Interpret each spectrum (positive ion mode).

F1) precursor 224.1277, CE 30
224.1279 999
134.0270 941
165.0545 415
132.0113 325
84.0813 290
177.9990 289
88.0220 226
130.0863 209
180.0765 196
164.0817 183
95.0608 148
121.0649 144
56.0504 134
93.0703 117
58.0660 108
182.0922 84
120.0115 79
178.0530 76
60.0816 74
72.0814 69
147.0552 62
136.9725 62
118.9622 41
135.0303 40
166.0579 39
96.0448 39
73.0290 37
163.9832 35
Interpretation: Tentative composition C12H18NO3+. The spectrum may be mixed. Observed at 9.7 min.

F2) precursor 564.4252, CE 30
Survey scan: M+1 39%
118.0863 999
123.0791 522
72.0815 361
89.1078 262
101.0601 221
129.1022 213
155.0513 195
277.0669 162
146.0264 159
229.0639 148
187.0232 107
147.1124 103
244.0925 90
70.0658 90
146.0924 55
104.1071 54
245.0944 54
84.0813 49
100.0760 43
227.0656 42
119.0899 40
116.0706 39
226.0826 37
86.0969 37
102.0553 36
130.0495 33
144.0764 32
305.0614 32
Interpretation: Fragments with one fitting formula: 147.1124 C6H15N2O2+, 146.0924 C5H12N3O2+, 118.0863 C5H12NO2+, 104.1071 C5H14NO+, 101.0601 C5H9O2+, 89.1078 C4H13N2+, 72.0815 C4H10N+, 70.0658 C4H8N+. No confident formula. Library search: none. Observed at 9.7 min.

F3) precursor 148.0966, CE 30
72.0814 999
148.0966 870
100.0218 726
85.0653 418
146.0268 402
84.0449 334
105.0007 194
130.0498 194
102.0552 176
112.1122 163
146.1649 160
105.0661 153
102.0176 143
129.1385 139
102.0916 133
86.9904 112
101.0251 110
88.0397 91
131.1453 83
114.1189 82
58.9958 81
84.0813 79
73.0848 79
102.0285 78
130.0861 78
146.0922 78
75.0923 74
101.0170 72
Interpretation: Ion formula C6H14NO3+; adduct and structure open. The spectrum may be mixed. Observed at 9.7 min.

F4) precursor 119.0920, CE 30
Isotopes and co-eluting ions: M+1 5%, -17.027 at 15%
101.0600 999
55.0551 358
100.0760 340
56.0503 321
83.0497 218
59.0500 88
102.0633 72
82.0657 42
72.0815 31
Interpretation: No confident formula. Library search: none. Observed at 9.7 min.

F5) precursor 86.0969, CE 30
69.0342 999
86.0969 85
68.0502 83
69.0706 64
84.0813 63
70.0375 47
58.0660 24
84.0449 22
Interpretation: Tentative composition C5H12N+. A better scan would help confirm this. Much of the strong signal is not assigned to this ion. The spectrum may be mixed. Observed at 9.7 min.

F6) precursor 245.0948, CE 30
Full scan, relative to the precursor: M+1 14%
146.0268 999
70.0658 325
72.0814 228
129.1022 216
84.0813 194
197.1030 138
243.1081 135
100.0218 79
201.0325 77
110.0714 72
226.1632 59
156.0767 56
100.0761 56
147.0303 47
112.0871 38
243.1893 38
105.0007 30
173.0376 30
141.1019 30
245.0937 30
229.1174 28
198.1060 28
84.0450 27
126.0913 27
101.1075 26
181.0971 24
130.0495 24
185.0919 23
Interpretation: Fragments with one fitting formula: 100.0761 C5H10NO+, 84.0813 C5H10N+, 72.0814 C4H10N+, 70.0658 C4H8N+. Possible markers: 84.0813 (lysine or pipecolate immonium), 70.0658 (proline immonium). Candidate ion formulas, none certain: C10H17N2O3S+, score 0.43. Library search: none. Observed at 9.7 min.

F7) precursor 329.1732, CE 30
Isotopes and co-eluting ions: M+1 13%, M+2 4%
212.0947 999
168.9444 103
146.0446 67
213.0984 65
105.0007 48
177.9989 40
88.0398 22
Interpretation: Candidate ion formulas, none certain: C14H26N4O3P+, score 0.34. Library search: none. Observed at 9.7 min.

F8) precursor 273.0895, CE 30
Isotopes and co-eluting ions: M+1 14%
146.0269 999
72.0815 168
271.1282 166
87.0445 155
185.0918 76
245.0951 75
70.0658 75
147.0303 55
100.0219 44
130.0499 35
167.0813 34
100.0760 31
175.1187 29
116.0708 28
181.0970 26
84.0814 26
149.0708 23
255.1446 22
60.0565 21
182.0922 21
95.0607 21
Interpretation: Fragments with one fitting formula: 87.0445 C4H7O2+, 72.0815 C4H10N+, 70.0658 C4H8N+. Candidate ion formulas, none certain: C11H17N2O4S+, score 0.24. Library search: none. Observed at 9.8 min.

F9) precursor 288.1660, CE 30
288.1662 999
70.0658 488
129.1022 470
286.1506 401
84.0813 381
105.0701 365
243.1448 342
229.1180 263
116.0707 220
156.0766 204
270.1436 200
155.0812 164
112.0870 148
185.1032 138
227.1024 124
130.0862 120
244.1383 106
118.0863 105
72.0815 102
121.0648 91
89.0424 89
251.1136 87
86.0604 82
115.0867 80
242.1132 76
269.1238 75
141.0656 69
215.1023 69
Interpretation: Losses from the precursor: CH3NO to 243.1448. Fragments with one fitting formula: 156.0766 C6H10N3O2+, 141.0656 C6H9N2O2+, 115.0867 C5H11N2O+, 112.0870 C5H10N3+, 86.0604 C4H8NO+, 84.0813 C5H10N+, 72.0815 C4H10N+, 70.0658 C4H8N+. Possible markers: 84.0813 (lysine or pipecolate immonium), 70.0658 (proline immonium). Candidate ion formulas, none certain: C11H22N5O4+, score 0.28. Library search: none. Observed at 9.8 min.

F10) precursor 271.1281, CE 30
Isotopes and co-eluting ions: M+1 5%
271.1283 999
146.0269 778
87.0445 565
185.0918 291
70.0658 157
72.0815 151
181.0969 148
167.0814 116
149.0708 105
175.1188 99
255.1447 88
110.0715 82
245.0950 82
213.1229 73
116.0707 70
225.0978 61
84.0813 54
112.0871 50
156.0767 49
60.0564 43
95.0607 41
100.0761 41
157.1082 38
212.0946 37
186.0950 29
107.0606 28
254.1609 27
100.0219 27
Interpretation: Fragments with one fitting formula: 116.0707 C5H10NO2+, 100.0761 C5H10NO+, 95.0607 C5H7N2+, 87.0445 C4H7O2+, 84.0813 C5H10N+, 72.0815 C4H10N+, 70.0658 C4H8N+. Possible markers: 70.0658 (proline immonium). No confident formula. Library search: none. Observed at 9.8 min.

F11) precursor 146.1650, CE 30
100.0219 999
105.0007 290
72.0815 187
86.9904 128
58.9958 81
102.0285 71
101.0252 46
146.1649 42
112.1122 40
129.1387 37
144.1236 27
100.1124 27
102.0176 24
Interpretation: Ion formula C7H20N3+; adduct and structure open. Much of the strong signal is not assigned to this ion. The spectrum may be mixed. Observed at 9.8 min.

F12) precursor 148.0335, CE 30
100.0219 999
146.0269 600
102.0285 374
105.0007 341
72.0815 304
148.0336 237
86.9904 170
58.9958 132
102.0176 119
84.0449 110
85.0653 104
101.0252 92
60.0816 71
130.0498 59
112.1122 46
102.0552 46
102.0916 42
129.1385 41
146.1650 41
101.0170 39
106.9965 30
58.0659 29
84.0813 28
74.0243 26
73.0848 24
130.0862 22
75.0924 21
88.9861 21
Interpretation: Likely formula C5H7NO2S ([M+H]+, ion C5H8NO2S+). Likely class: Carboxylic acids and derivatives. What was isolated is the M+2 isotope of that ion. The spectrum may be mixed. Observed at 9.8 min.

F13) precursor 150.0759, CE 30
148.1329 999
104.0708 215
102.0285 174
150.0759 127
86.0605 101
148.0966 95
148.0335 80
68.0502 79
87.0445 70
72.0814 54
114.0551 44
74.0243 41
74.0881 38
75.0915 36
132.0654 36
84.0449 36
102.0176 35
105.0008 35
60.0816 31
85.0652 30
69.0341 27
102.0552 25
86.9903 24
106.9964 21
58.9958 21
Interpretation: Likely formula C5H11NO4 ([M+H]+, ion C5H12NO4+). Much of the strong signal is not assigned to this ion. Observed at 9.8 min.

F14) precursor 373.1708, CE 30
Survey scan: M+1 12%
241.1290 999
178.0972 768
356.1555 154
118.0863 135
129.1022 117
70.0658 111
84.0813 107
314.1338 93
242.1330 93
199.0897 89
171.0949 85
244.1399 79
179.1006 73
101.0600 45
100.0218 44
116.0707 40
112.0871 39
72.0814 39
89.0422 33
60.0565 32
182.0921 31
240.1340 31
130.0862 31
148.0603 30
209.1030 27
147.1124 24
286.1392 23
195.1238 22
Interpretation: Likely formula C15H24N4O7 ([M+H]+, ion C15H25N4O7+). A better scan would help confirm this. Observed at 9.8 min.
Peak assignments: m/z 314.1338 C13H20N3O6+ loss of C2H5NO; m/z 178.0972 C9H12N3O+ loss of C6H13NO6; m/z 129.1022 C6H13N2O+; m/z 118.0863 C5H12NO2+; m/z 101.0600 C5H9O2+; m/z 84.0813 C5H10N+; m/z 70.0658 C4H8N+
Possible structures for C15H24N4O7 [M+H]+ (probability): PyroGlu-Asp-Lys, NCCCCC(NC(=O)C(CC(=O)O)NC(=O)C1CCC(=O)N1)C(=O)O (0.21); other (0.79)

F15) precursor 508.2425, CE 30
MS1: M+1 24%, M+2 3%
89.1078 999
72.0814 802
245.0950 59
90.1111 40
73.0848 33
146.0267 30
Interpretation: Fragments with one fitting formula: 89.1078 C4H13N2+, 72.0814 C4H10N+. No confident formula. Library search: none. Observed at 9.9 min.

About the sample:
Species: Mus musculus gut microbiota
MS platform: Thermo Q Exactive Orbitrap
Sample: treatment: 13C-cellulose; dose: 4 g/L; time: 24 h; method: HILIC positive mode; material: culture medium of fecal microbiota; matrix: Media
Dataset: Analysis of metabolites in gut microbioal culture media and microbial cells
Accession: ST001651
